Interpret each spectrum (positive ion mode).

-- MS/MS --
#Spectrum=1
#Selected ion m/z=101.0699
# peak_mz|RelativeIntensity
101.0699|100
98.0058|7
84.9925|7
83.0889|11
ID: Tentative composition C4H9N2O+. This scan alone may not settle the call. RT = 11.9 min

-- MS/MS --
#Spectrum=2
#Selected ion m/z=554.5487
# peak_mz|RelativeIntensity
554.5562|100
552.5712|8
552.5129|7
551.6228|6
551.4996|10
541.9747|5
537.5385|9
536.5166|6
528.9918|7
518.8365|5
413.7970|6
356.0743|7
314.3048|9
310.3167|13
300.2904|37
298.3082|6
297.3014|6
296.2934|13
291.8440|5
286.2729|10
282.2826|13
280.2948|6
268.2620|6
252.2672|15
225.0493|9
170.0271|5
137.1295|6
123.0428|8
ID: Ranked ion formulas (unconfirmed): C35H72NO3+ (44% of fragment height). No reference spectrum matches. RT = 12.0 min

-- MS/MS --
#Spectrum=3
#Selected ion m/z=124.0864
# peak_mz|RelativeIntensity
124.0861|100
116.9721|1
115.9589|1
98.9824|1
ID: Tentative composition C6H10N3+. This scan alone may not settle the call. RT = 12.0 min

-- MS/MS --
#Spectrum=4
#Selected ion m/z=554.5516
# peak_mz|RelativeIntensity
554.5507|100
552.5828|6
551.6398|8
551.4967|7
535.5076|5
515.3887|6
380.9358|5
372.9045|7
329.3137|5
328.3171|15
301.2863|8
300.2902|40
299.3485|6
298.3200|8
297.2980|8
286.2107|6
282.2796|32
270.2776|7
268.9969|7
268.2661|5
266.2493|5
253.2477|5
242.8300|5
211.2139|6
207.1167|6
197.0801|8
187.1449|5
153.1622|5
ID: Ranked ion formulas (unconfirmed): C35H72NO3+ (52% of fragment height). Top candidate: [M+H]+ of C35H71NO3. Assuming C35H72NO3+: fragments: 328.3171 C20H42NO2+, 301.2863 C22H37+, 300.2902 C18H38NO2+, 282.2796 C18H36NO+, 270.2776 C17H36NO+, 268.2661 C17H34NO+, 266.2493 C17H32NO+, 153.1622 C11H21+. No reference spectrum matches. RT = 12.0 min

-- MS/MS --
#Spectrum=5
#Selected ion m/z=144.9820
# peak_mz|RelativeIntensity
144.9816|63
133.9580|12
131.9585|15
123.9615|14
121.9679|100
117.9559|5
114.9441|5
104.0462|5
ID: Likely inorganic or metal-containing ion. (p = 0.80). RT = 12.0 min

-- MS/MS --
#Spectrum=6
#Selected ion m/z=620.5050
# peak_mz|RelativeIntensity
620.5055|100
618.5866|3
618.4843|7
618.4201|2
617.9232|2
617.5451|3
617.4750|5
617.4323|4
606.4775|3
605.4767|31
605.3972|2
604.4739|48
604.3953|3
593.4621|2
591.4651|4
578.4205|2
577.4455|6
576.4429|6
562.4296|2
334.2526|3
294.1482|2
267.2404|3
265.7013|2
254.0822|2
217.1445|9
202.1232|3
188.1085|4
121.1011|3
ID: Ranked ion formulas (unconfirmed): C41H66NO3+ (72% of fragment height); C34H71NO6P+ (72% of fragment height). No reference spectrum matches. RT = 12.0 min

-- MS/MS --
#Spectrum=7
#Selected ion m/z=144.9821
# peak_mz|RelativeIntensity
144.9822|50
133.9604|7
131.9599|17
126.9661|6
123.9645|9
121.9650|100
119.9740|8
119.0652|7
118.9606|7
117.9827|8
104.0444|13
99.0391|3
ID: Likely inorganic or metal-containing ion. (p = 0.80). RT = 12.0 min

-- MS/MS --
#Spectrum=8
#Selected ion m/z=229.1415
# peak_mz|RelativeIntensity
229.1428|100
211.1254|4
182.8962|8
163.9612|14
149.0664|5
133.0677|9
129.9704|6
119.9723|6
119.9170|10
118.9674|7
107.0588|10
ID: Tentative composition C12H21O4+. May be an in-source fragment. RT = 12.1 min

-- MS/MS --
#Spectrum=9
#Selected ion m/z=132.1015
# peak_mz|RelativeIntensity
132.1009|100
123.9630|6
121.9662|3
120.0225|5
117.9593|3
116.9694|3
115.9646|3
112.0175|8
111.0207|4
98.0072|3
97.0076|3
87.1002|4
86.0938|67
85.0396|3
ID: The ion is C6H14NO2+. This scan alone may not settle the call. RT = 12.2 min

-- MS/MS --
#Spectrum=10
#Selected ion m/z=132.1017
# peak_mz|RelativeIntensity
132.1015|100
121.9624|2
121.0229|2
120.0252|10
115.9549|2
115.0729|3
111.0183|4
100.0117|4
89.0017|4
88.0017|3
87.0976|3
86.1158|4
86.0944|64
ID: The ion is C6H14NO2+. This scan alone may not settle the call. RT = 12.2 min

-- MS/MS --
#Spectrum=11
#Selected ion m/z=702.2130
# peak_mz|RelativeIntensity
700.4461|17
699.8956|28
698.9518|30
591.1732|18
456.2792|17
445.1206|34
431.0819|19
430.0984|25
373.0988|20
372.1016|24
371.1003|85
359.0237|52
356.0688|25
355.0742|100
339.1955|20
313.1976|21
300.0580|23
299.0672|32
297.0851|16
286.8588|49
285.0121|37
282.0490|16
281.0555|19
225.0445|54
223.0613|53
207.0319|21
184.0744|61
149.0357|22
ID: Likely siloxane background ion. This scan alone may not settle the call. (p = 0.93). RT = 12.2 min

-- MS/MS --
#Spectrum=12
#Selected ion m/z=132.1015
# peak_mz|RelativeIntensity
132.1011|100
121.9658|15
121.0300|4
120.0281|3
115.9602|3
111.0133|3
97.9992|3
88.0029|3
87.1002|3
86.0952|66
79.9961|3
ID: Likely formula C6H13NO2 ([M+H]+, ion C6H14NO2+). Class: Carboxylic acids and derivatives. This scan alone may not settle the call. (p = 0.92). RT = 12.2 min.
Ranked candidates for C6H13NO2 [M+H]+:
Leucine, CC(C)CC(N)C(=O)O (0.16)
Isoleucine, CCC(C)C(N)C(=O)O (0.03)
not listed (0.81)
Peaks:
86.0952 = C5H12N+ (loss of CH2O2)
132.1011 = C6H14NO2+ precursor

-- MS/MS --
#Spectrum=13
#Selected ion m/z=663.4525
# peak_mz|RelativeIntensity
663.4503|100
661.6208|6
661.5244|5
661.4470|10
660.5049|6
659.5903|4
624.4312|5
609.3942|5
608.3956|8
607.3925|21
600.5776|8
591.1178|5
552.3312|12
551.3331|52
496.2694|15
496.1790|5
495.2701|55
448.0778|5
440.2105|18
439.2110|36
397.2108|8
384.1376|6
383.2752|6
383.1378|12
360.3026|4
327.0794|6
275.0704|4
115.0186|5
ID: [M+H]+ of C42H63O4P; a weak lead is Tris(2,4-di-tert-butylphenyl)phosphate, CC(C)(C)c1ccc(OP(=O)(Oc2ccc(C(C)(C)C)cc2C(C)(C)C)Oc2ccc(C(C)(C)C)cc2C(C)(C)C)c(C(C)(C)C)c1 or something close to it. This scan alone may not settle the call. (p = 0.53). RT = 12.2 min.
Ranked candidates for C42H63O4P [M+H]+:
Tris(2,4-di-tert-butylphenyl)phosphate, CC(C)(C)c1ccc(OP(=O)(Oc2ccc(C(C)(C)C)cc2C(C)(C)C)Oc2ccc(C(C)(C)C)cc2C(C)(C)C)c(C(C)(C)C)c1 (0.39)
tris(2,6-ditert-butylphenyl) phosphate, CC(C)(C)c1cccc(C(C)(C)C)c1OP(=O)(Oc1c(C(C)(C)C)cccc1C(C)(C)C)Oc1c(C(C)(C)C)cccc1C(C)(C)C (0.03)
not listed (0.58)
Peaks:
383.1378 = C22H24O4P+
383.2752 = C29H35+
495.2701 = C30H40O4P+ (loss of C12H24)
551.3331 = C34H48O4P+ (loss of C8H16)
607.3925 = C38H56O4P+ (loss of C4H8)
663.4503 = C42H64O4P+ precursor

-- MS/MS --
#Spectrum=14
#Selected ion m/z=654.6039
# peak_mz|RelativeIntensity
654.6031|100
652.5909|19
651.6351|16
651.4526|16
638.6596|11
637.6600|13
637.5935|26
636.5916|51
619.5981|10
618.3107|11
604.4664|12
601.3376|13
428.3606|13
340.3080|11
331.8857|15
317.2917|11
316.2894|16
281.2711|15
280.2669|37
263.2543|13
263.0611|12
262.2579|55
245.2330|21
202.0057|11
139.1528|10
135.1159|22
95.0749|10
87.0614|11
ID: Tentative composition C40H80NO5+. Some main peaks are unassigned, so the spectrum may be mixed. RT = 12.3 min

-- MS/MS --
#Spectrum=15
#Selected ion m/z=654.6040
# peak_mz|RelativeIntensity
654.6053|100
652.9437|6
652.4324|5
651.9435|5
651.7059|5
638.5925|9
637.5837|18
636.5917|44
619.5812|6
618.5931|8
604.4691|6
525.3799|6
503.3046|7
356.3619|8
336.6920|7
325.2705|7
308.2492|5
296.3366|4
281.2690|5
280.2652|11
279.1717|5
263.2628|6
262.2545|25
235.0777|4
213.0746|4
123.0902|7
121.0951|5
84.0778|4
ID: A weak lead: Cer 40:1;O4, C40H79NO5, [M+H]+. (p = 0.64). RT = 12.3 min.
Peaks:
262.2545 = C18H32N+
280.2652 = C18H34NO+
325.2705 = C20H37O3+
636.5917 = C40H78NO4+ (loss of H2O)
654.6053 = C40H80NO5+ precursor

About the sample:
Mass spectrometer: maXis
Run type: blank
Data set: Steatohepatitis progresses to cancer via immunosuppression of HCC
